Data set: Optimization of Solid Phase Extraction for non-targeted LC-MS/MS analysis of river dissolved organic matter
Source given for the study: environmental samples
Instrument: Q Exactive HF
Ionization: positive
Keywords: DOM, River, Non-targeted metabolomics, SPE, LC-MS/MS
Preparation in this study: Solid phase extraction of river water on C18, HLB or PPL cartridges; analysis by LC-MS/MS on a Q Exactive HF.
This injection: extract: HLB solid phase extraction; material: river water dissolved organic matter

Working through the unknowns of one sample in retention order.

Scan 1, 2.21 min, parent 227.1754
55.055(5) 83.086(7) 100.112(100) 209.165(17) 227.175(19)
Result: Tentatively 1,8-diazacyclotetradecane-2,7-dione, O=C1CCCCC(=O)NCCCCCCN1 (C12H22N2O2, [M+H]+). Confidence 0.62.
Candidates for C12H22N2O2 [M+H]+, with the chance of each: 1,8-diazacyclotetradecane-2,7-dione, O=C1CCCCC(=O)NCCCCCCN1 (0.62) | none of these (0.38)

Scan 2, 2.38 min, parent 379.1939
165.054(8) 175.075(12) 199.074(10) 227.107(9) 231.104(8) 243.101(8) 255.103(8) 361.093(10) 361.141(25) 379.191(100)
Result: No confident match or formula.

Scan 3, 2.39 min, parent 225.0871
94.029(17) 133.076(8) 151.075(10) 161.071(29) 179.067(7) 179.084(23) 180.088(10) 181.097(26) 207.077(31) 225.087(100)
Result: C10H13N2O4+; most likely C10H12N2O4 as [M+H]+. No structure assigned. Confidence 0.84.

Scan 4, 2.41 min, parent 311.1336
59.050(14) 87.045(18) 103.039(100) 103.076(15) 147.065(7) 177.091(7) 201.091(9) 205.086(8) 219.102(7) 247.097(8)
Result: C12H23O9+; most likely C12H22O9 as [M+H]+. No structure assigned. Confidence 0.75.

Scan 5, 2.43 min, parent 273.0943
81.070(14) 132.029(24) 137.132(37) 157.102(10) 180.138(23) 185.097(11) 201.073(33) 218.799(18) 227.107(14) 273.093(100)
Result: Low-mass fragments fit 157.102 C12H13+, 81.070 C6H9+.

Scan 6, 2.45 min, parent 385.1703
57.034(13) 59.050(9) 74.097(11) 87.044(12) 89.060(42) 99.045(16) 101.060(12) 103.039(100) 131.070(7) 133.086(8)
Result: Best ion formula, uncertain: C15H29O11+. Another ion of the same compound would help confirm this. Confidence 0.80.

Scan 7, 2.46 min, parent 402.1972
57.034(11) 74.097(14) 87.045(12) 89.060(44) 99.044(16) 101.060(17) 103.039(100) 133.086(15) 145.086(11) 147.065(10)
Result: C15H32NO11+; most likely C15H28O11 as [M+NH4]+. No structure assigned. Confidence 0.81.

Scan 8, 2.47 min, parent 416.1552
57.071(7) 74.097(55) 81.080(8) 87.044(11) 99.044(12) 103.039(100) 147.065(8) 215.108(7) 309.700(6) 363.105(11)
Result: Best ion formula, uncertain: C18H26NO10+. Confidence 0.53.

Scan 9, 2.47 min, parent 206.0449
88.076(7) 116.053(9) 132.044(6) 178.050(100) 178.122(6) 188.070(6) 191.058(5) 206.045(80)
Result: Best ion formula, uncertain: C10H8NO4+. The call may need more than this one scan. Confidence 0.84.
Candidates for C10H7NO4 [M+H]+, with the chance of each: xanthurenic acid, O=C(O)c1cc(O)c2cccc(O)c2n1 (0.37) | 5-hydroxy-1-oxo-2H-isoquinoline-3-carboxylic acid, O=C(O)c1cc2c(O)cccc2c(=O)[nH]1 (0.05) | (8-hydroxy-4-oxo-1H-quinolin-2-yl) formate, O=COc1cc(=O)c2cccc(O)c2[nH]1 (0.04) | 6-hydroxykynurenic acid, O=C(O)c1cc(=O)c2cc(O)ccc2[nH]1 (0.03) | none of these (0.51)

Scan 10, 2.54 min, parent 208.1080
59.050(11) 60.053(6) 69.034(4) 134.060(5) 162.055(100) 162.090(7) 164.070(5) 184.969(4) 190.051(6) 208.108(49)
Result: C10H14N3O2+; most likely C10H13N3O2 as [M+H]+. No structure assigned. Confidence 0.85.

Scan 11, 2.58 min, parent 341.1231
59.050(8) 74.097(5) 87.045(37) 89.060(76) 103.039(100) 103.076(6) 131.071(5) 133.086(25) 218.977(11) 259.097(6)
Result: Best ion formula, uncertain: C16H21O8+. Confidence 0.69.

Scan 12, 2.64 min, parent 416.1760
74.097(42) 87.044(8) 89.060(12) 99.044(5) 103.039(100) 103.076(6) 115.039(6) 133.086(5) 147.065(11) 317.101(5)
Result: Low-mass fragments fit 103.039 C4H7O3+, 89.060 C4H9O2+, 87.044 C4H7O2+.

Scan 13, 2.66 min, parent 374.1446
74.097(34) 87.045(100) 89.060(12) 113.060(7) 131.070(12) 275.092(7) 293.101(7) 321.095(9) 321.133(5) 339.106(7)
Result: Low-mass fragments fit 131.070 C6H11O3+, 89.060 C4H9O2+, 87.045 C4H7O2+.

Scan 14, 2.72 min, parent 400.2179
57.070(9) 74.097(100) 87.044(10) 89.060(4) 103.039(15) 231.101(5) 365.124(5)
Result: Best ion formula, uncertain: C16H34NO10+. The call may need more than this one scan. Confidence 0.63.

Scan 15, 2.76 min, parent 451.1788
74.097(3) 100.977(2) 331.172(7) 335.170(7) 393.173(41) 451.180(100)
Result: Formula candidates: C17H32NaO12+, score 0.64. Top candidate: [M+Na]+ of C17H32O12.

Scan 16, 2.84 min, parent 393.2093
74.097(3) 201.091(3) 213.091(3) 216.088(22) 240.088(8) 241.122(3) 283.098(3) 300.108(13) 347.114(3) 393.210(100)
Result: The ion is C16H34NaO9+. Another ion of the same compound would help confirm this.

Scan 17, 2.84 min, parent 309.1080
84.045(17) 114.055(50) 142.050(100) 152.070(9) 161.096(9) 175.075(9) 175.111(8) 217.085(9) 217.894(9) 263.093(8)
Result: Formula candidates: C14H17N2O6+, score 0.63. Top candidate: [M+H]+ of C14H16N2O6. Low-mass fragments fit 142.050 C6H8NO3+, 114.055 C5H8NO2+, 84.045 C4H6NO+. Possible markers: 84.045 (glutamate or glutamine fragment).

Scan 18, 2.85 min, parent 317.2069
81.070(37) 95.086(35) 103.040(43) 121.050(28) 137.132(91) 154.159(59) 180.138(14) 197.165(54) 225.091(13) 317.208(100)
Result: Formula candidates: C15H29N2O5+, score 0.60. Top candidate: [M+H]+ of C15H28N2O5. Low-mass fragments fit 154.159 C10H20N+, 137.132 C10H17+, 103.040 C4H7O3+.

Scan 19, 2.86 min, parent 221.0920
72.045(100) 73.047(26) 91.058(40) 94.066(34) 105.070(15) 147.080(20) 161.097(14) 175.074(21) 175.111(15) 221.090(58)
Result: Low-mass fragments fit 147.080 C10H11O+, 105.070 C8H9+, 94.066 C6H8N+.

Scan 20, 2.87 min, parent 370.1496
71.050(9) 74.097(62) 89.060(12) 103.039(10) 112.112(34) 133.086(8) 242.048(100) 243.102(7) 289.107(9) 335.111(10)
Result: Best ion formula, uncertain: C17H24NO8+. The call may need more than this one scan. Confidence 0.65.

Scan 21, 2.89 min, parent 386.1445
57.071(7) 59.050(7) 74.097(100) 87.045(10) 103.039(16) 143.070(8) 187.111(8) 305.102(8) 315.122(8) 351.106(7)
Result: Best ion formula, uncertain: C17H24NO9+. A better scan would help confirm this. Confidence 0.79.

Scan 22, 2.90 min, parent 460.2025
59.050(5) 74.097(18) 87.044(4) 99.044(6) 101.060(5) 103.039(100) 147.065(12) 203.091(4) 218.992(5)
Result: Best ion formula, uncertain: C17H34NO13+. Confidence 0.71.

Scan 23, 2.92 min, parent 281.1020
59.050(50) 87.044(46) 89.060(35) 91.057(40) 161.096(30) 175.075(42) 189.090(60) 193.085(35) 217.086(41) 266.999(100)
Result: C14H17O6+; most likely C14H16O6 as [M+H]+. No structure assigned. Confidence 0.92.
Candidates for C14H16O6 [M+H]+, with the chance of each: CC1C(O)C=C2C13CC(OC3=O)C1(O)C(=O)OCC21C (0.08) | CC12OC3(C)C4C(=O)OC1C1(C)OC4(C)C3C(=O)OC21 (0.05) | none of these (0.87)

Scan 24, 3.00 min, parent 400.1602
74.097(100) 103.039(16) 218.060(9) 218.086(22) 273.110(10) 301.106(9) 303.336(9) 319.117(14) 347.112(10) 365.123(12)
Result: Best ion formula, uncertain: C18H26NO9+. A better scan would help confirm this. Confidence 0.71.

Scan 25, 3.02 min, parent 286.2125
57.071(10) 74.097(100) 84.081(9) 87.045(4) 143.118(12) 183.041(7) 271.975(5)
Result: C14H28N3O3+; most likely C14H27N3O3 as [M+H]+. No structure assigned. Class: Carboxylic acids and derivatives. Confidence 0.71.

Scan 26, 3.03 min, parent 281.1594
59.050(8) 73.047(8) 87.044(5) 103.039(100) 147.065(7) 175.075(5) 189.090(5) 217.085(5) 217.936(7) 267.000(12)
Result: C12H25O7+; most likely C12H24O7 as [M+H]+. No structure assigned. Confidence 0.76.

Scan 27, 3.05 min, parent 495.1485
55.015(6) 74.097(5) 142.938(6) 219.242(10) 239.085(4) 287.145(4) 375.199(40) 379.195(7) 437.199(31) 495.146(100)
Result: Unknown.

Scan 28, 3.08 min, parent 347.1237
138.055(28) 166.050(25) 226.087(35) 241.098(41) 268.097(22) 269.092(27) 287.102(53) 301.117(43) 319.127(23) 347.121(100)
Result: Precursor loses C2H4O2 to 287.102. Low-mass fragments fit 166.050 C8H8NO3+, 138.055 C7H8NO2+.

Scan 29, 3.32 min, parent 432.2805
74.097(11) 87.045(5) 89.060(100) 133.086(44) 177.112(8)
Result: Likely Nonaethylene glycol, OCCOCCOCCOCCOCCOCCOCCOCCOCCO (C18H38O10, [M+NH4]+). Class: Organooxygen compounds. Confidence 0.86.
Candidates for C18H38O10 [M+NH4]+, with the chance of each: Nonaethylene glycol, OCCOCCOCCOCCOCCOCCOCCOCCOCCO (0.86) | none of these (0.14)

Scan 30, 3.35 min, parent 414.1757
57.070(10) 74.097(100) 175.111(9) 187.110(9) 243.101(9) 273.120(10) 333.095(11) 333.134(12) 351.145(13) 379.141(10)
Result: Best ion formula, uncertain: C19H28NO9+. Confidence 0.65.
Candidates for C19H27NO9 [M+H]+, with the chance of each: CCN(CC)Cc1c(O)c(OC)c(O)c2c1C(=O)OC1C2OC(CO)C(O)C1O (0.15) | none of these (0.85)

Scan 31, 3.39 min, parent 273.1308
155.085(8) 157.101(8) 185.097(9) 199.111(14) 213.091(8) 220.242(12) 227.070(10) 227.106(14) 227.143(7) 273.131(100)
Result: Best ion formula, uncertain: C11H22NaO6+. Another ion of the same compound would help confirm this.

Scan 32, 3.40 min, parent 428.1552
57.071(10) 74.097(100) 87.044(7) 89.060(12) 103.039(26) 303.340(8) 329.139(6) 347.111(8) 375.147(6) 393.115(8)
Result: Low-mass fragments fit 103.039 C4H7O3+, 89.060 C4H9O2+, 87.044 C4H7O2+.

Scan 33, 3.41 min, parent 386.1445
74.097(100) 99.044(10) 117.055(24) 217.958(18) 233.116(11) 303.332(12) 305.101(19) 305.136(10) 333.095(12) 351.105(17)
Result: Best ion formula, uncertain: C17H24NO9+. Confidence 0.59.

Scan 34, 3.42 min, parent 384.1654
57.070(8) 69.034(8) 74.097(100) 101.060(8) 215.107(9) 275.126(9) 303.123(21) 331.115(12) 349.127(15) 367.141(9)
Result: Best ion formula, uncertain: C18H26NO8+. Confidence 0.69.
